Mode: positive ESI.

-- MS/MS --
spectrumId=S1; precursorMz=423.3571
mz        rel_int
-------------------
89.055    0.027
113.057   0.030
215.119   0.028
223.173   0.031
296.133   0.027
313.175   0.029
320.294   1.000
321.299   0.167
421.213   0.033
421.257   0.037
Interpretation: C25H47N2O3+; most likely C25H46N2O3 as [M+H]+. No structure assigned. This scan alone may not settle the call. RT = 257 s.
Chance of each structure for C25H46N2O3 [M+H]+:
- CCCCCC=CCC=CCCCCCCCC(=O)NCCC[N+](C)(C)CC(=O)[O-] (41%)
- none of these (59%)

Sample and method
Source: Homo sapiens
Instrument: maXis
Study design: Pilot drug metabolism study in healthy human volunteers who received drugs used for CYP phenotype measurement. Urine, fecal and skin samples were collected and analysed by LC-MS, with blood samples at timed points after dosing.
Material: skin
Clinical group: healthy
Dataset: DrugMetabolism
Keywords: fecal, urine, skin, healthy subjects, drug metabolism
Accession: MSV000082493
